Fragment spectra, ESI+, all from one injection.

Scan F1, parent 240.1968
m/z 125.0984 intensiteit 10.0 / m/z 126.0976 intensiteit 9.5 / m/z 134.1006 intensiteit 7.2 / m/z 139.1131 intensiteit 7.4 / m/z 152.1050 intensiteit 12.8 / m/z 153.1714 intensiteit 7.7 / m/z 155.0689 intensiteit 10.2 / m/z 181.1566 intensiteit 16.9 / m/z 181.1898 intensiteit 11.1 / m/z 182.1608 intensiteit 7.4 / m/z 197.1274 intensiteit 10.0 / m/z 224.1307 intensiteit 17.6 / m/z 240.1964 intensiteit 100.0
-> Ion formula probably C14H26NO2+. This scan alone may not settle the call. Elutes at 13.4 min.

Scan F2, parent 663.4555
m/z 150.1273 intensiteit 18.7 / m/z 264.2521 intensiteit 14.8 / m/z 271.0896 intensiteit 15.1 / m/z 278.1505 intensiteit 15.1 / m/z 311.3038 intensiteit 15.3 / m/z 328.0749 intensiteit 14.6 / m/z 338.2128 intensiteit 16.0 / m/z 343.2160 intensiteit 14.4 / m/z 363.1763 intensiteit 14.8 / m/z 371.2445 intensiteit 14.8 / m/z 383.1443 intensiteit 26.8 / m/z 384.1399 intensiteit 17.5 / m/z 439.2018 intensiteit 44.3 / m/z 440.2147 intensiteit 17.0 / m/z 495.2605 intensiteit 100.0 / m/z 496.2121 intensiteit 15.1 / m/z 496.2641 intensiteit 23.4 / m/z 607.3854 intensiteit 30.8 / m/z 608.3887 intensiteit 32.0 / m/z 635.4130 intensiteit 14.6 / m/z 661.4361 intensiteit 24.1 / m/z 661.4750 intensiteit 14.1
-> Likely formula C42H63O4P ([M+H]+, ion C42H64O4P+). Elutes at 13.4 min.

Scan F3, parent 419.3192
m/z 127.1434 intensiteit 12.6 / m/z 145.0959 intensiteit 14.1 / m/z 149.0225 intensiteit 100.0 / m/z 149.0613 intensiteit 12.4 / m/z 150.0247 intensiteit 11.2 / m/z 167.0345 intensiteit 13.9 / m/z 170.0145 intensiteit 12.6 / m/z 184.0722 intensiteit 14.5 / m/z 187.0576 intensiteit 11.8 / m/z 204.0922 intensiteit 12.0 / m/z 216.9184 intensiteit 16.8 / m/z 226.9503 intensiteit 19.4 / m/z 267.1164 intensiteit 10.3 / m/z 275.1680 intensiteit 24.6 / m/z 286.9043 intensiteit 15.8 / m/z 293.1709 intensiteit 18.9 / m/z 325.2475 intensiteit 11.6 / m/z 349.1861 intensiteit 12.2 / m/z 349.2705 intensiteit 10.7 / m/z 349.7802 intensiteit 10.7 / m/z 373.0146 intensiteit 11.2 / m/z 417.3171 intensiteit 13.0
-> Ion formula probably C26H43O4+. Elutes at 13.6 min.

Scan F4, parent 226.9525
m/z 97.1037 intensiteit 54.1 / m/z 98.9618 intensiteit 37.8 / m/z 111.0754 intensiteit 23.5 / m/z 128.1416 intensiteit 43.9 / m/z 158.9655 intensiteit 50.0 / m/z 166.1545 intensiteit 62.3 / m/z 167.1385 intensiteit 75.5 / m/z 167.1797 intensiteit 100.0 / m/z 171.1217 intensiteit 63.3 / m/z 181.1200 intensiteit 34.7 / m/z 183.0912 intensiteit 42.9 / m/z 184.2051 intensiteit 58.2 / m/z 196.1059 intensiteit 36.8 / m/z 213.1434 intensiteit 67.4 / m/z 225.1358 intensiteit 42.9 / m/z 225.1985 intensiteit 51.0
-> Not annotated. Elutes at 13.7 min.

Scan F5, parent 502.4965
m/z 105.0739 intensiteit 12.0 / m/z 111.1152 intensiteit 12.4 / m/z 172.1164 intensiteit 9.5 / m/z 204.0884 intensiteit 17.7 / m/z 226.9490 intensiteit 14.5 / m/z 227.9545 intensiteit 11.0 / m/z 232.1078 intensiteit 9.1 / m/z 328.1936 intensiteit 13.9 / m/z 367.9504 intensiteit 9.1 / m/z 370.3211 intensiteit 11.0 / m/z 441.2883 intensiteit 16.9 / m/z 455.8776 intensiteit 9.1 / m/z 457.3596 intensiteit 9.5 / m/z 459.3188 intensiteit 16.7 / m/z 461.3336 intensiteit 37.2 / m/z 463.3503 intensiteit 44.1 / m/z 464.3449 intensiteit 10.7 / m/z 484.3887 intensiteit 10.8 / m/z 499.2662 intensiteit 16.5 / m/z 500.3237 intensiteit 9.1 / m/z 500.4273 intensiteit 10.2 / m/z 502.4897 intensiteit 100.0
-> Ion formula probably C32H65NNaO+. Another ion of the same compound would help confirm this. Much of the strong signal is not assigned to this ion. Elutes at 13.7 min.

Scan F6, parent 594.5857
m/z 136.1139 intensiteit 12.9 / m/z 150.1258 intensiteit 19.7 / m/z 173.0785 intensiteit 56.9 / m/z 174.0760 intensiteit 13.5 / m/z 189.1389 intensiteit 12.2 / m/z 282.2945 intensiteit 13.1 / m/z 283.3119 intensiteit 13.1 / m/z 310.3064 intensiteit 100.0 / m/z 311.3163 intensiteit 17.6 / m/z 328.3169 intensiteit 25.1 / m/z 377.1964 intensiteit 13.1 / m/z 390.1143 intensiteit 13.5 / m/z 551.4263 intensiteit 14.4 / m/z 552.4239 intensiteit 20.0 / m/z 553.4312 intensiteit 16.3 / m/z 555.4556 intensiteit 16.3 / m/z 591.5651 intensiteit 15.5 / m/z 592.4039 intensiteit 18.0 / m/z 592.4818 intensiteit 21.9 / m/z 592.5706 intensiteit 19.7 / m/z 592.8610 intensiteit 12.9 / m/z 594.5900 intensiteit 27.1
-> Ion formula probably C38H76NO3+. Much of the strong signal is not assigned to this ion. Elutes at 13.7 min.

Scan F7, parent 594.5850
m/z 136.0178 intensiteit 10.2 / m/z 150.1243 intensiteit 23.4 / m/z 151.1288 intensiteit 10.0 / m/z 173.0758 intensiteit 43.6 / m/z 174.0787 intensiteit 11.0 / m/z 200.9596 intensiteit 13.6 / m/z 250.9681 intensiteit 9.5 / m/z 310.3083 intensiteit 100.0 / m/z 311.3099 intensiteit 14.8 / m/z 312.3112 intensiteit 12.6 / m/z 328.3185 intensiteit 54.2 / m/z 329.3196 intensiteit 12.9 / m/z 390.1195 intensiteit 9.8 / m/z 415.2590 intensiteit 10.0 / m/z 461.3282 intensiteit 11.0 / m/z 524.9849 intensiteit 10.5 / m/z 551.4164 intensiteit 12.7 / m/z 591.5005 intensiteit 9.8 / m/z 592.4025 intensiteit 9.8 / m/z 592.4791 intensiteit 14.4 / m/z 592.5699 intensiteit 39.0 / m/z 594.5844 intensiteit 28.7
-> Ion formula probably C38H76NO3+. Elutes at 13.7 min.

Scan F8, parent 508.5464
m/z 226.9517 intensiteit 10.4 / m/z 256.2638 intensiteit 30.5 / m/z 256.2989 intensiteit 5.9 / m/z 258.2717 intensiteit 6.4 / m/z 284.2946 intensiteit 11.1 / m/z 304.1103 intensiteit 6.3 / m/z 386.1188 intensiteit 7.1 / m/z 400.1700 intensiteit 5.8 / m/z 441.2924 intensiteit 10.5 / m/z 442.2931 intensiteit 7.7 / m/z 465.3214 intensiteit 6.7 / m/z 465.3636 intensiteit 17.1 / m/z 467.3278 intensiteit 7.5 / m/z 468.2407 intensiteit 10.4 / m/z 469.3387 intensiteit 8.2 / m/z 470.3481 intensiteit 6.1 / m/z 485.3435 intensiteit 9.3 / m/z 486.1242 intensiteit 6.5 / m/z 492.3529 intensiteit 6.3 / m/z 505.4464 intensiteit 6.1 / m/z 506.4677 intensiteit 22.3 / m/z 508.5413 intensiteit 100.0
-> Ion formula probably C34H70NO+. This scan alone may not settle the call. Elutes at 13.8 min.

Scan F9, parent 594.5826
m/z 136.1116 intensiteit 7.2 (C9H14N+) / m/z 137.1140 intensiteit 8.1 / m/z 150.1273 intensiteit 8.5 (C10H16N+) / m/z 152.1286 intensiteit 4.4 / m/z 173.0765 intensiteit 4.4 / m/z 282.2742 intensiteit 5.3 / m/z 283.2867 intensiteit 5.2 / m/z 300.2853 intensiteit 4.1 / m/z 310.3070 intensiteit 100.0 (C20H40NO+) / m/z 311.3120 intensiteit 18.9 / m/z 312.3155 intensiteit 6.9 / m/z 328.3185 intensiteit 43.7 (C20H42NO2+) / m/z 329.3232 intensiteit 11.3 / m/z 504.1158 intensiteit 5.7 / m/z 547.7756 intensiteit 4.7 / m/z 551.4241 intensiteit 5.5 / m/z 591.5534 intensiteit 4.9 / m/z 591.8483 intensiteit 4.5 / m/z 591.8967 intensiteit 4.4 / m/z 592.4052 intensiteit 5.0 / m/z 592.5743 intensiteit 11.1 / m/z 594.5740 intensiteit 12.7 (C38H76NO3+ (precursor))
-> Ion formula probably C38H76NO3+. Likely class: Fatty Acyls. Confidence 0.60. Elutes at 13.8 min.
Possible structures for C38H75NO3 [M+H]+ (probability): 2-(octadecanoylamino)ethyl octadecanoate, CCCCCCCCCCCCCCCCCC(=O)NCCOC(=O)CCCCCCCCCCCCCCCCC (0.19); not listed (0.81)

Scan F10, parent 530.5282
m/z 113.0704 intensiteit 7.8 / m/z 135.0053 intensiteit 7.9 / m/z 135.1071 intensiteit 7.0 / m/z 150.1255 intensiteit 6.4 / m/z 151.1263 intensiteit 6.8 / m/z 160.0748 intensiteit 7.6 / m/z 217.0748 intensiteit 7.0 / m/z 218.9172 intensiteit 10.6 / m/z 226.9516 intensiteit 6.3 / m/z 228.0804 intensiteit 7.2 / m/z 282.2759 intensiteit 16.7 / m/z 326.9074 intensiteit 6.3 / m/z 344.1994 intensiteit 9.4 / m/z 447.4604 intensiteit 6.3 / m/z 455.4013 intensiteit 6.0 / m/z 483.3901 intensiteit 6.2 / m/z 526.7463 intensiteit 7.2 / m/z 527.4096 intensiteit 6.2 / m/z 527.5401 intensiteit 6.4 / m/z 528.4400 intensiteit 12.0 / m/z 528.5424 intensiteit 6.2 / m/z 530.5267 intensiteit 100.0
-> Ion formula probably C34H69NNaO+. Another ion of the same compound would help confirm this. Elutes at 13.8 min.

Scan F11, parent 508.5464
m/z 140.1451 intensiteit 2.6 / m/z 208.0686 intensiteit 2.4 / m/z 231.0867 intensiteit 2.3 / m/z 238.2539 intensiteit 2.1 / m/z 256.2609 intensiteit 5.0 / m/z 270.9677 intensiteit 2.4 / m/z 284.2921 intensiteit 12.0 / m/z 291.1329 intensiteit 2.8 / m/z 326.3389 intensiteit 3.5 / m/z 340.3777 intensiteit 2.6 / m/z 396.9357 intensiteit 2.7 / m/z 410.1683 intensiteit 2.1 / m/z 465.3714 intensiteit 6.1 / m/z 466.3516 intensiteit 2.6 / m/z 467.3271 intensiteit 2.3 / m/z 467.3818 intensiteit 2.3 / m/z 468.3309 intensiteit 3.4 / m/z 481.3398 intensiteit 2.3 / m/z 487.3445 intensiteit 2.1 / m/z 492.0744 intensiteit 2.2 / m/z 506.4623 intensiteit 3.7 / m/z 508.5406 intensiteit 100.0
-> Ion formula probably C34H70NO+. Elutes at 13.8 min.

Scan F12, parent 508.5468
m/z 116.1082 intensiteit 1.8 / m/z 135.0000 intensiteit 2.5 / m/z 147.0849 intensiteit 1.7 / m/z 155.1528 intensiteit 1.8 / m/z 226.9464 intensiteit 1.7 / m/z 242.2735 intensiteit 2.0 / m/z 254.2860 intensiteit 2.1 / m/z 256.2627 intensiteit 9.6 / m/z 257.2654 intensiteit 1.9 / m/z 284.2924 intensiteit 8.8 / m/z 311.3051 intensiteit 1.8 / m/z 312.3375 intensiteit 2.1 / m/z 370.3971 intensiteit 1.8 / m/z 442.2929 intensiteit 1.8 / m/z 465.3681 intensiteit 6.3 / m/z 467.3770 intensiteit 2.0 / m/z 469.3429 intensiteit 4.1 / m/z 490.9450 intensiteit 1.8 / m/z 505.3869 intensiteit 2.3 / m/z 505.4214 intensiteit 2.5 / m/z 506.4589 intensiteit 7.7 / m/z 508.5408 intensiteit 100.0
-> Ion formula probably C34H70NO+. Elutes at 13.9 min.

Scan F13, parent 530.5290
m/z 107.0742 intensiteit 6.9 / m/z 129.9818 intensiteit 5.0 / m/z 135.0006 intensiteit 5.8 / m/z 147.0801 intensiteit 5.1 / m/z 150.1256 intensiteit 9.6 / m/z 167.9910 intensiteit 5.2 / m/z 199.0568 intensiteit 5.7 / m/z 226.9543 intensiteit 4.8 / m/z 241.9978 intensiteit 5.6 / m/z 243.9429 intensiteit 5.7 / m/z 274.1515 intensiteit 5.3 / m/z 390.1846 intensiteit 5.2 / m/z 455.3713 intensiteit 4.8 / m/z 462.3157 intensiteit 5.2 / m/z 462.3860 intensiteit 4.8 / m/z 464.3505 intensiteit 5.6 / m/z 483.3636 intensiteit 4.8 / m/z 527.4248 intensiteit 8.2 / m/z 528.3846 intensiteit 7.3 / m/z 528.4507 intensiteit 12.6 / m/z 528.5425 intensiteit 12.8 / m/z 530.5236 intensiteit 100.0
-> Ion formula probably C34H69NNaO+. Another ion of the same compound would help confirm this. Elutes at 13.9 min.

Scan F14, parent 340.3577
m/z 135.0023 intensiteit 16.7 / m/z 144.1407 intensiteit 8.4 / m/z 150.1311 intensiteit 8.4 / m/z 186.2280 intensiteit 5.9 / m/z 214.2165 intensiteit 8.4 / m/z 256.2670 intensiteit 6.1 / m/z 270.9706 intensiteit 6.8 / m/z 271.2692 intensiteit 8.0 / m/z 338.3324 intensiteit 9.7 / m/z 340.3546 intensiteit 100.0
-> Ion formula probably C22H46NO+. This scan alone may not settle the call. Elutes at 13.9 min.

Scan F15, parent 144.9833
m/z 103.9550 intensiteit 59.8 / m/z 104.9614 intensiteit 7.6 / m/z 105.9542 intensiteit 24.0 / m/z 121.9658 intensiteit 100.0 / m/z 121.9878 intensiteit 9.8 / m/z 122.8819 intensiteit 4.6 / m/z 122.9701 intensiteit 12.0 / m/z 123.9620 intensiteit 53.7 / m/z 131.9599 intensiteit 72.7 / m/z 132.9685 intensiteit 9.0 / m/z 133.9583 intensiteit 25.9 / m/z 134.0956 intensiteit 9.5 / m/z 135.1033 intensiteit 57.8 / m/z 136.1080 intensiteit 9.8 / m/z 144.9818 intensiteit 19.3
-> Likely inorganic or metal-containing ion. Confidence 0.80. Elutes at 14.0 min.

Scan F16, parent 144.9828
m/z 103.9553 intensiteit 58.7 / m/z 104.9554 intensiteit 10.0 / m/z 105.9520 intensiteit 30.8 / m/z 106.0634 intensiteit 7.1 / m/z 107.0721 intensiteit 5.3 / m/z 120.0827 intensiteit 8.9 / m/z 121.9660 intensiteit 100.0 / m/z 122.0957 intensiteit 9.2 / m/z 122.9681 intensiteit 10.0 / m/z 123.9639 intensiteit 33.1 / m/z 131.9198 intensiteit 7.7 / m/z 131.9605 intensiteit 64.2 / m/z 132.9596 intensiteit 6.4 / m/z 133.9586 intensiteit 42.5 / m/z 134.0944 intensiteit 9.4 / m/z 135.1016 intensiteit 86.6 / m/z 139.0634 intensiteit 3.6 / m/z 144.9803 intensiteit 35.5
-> Likely inorganic or metal-containing ion. Confidence 0.80. Elutes at 14.1 min.

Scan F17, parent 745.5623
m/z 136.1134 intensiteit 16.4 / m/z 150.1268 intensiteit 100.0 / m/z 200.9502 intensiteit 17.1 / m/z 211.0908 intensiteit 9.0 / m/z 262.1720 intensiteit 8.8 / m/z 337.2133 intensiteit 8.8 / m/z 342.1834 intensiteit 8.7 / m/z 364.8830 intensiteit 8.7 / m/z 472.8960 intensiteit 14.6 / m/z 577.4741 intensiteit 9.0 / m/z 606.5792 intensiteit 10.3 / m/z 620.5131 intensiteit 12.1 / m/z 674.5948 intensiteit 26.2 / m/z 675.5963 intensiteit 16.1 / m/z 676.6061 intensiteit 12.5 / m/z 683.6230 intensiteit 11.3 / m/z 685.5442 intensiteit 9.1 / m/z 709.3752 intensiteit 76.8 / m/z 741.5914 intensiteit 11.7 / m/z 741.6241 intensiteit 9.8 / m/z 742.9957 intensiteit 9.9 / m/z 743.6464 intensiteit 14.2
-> By mass alone: 136.1134 C9H14N+. Elutes at 14.1 min.

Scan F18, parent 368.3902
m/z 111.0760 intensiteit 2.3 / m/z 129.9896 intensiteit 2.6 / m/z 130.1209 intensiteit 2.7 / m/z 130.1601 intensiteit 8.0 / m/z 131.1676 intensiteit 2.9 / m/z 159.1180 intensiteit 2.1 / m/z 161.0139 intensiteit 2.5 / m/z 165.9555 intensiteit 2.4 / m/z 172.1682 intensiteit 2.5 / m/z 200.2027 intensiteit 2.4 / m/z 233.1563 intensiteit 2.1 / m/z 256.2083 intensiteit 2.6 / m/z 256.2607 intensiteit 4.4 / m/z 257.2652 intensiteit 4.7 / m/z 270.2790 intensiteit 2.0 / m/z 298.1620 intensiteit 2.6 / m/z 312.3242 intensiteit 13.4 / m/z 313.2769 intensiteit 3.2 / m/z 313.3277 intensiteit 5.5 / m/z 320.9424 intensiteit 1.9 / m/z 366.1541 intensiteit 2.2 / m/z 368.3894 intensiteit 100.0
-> Ion formula probably C24H50NO+. Elutes at 14.2 min.

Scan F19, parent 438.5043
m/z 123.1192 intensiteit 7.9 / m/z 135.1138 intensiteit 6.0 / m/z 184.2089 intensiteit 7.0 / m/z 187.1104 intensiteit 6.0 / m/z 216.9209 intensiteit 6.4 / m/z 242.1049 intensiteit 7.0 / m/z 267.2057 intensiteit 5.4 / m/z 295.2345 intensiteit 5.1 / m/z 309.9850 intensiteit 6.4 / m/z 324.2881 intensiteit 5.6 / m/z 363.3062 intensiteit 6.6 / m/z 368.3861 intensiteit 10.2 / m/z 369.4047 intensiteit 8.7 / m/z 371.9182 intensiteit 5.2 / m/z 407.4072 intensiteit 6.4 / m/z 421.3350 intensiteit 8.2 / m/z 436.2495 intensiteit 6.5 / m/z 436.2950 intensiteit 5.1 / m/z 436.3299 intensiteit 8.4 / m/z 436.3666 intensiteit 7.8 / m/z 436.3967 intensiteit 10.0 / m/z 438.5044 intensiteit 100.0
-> Ion formula probably C30H64N+. This scan alone may not settle the call. Elutes at 14.3 min.

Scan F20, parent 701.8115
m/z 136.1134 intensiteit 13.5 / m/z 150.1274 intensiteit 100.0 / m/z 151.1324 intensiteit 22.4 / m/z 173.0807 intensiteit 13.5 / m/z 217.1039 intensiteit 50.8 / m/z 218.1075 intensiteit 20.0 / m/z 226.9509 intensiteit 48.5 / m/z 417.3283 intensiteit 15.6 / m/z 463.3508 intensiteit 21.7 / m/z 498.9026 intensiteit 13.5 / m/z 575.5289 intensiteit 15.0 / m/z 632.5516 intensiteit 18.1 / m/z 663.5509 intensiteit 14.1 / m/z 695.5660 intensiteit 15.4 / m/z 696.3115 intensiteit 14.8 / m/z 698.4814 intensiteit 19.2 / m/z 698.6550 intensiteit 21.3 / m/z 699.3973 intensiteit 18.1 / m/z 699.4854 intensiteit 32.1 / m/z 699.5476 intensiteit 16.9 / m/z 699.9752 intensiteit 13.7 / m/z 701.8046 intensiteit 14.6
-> By mass alone: 136.1134 C9H14N+. Elutes at 14.4 min.

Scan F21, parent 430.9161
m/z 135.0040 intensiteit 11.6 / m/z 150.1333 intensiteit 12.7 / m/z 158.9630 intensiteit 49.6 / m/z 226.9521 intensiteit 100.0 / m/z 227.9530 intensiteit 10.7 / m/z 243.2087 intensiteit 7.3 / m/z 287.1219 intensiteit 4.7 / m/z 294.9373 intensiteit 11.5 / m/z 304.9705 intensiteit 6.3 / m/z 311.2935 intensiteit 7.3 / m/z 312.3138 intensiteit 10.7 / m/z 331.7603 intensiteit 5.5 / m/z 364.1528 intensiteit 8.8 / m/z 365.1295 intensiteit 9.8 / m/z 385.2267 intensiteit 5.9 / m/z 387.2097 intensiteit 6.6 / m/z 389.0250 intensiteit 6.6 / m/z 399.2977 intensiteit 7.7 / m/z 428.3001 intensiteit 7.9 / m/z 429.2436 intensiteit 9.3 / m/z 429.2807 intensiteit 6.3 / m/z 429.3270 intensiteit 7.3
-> Likely inorganic or metal-containing ion. This scan alone may not settle the call. Confidence 0.67. Elutes at 14.4 min.

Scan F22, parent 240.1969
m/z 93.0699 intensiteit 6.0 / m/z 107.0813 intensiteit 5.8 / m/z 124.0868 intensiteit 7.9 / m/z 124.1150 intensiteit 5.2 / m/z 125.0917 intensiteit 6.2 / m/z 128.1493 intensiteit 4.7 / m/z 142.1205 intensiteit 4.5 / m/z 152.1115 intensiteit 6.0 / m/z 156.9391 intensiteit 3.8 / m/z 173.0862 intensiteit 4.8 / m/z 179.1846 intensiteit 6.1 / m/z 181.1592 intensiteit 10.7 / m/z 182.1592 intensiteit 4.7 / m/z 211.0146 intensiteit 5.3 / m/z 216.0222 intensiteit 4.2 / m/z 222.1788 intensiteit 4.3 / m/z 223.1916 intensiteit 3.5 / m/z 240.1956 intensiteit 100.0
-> Ion formula probably C14H26NO2+. This scan alone may not settle the call. Elutes at 14.4 min.

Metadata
Source given for the study: mixed oral bacterial isolates
Instrument: maXis
Preparation in this study: Biofilm ethyl acetate extraction, then acetonitrile/methanol; UHPLC Kinetex C18 with maXis qTOF, positive ESI, m/z 100-2000, data-dependent MS/MS.
Material: biofilm extract
Dataset: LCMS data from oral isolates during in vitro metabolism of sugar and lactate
